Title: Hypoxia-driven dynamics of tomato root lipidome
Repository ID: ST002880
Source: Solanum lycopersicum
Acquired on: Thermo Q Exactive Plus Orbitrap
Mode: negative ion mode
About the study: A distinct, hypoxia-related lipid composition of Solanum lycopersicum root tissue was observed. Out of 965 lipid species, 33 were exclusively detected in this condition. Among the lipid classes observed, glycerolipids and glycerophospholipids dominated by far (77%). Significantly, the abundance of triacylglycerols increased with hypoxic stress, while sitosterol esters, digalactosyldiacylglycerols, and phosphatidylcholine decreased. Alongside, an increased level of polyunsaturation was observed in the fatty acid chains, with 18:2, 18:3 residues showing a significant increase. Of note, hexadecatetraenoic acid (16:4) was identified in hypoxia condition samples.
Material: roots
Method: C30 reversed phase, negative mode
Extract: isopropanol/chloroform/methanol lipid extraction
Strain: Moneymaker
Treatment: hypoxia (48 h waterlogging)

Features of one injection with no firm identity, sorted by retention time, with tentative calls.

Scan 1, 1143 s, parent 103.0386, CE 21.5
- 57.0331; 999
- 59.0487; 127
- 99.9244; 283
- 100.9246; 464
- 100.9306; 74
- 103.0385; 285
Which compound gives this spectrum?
Losses from the precursor: CH2O2 to 57.0331. Formula: undetermined. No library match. The spectrum may be mixed.

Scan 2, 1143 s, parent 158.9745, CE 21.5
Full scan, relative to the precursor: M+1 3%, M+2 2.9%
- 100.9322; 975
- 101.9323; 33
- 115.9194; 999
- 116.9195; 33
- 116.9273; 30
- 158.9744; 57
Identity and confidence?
Reads as inorganic or metal-containing ion. Confidence 0.80.

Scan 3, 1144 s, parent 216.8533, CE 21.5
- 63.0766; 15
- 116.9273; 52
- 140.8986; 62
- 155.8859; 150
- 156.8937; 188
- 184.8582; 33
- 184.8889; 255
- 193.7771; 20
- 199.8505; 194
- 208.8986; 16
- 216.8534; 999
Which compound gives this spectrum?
Reads as inorganic or metal-containing ion. Confidence 0.80.

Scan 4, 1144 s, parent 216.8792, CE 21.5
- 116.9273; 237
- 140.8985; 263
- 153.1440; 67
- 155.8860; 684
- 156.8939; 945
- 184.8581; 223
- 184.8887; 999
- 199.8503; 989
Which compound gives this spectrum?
Reads as inorganic or metal-containing ion. Confidence 0.80. The spectrum may be mixed.

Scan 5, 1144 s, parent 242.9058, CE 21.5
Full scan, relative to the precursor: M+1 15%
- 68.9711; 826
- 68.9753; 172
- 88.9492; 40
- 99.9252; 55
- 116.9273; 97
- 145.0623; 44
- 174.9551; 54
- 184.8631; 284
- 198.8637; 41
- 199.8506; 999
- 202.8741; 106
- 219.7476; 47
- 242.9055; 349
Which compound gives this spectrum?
Reads as inorganic or metal-containing ion. Confidence 0.80.

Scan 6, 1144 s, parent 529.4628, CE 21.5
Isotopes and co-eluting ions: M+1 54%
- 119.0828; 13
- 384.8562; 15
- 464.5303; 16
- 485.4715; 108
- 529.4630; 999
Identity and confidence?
Ion formula probably C35H61O3-. Confidence 0.69.
Fragment ions: 485.4715 C34H61O- (loss of CO2); 529.4630 C35H61O3- (precursor)

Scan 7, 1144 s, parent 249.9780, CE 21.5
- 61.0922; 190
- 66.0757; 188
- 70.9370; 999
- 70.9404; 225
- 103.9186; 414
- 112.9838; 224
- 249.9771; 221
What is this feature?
Reads as inorganic or metal-containing ion. Confidence 0.80.

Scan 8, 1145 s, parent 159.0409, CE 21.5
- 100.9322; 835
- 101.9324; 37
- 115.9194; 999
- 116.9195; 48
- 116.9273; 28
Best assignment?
Reads as inorganic or metal-containing ion. Confidence 0.80. The spectrum may be mixed.
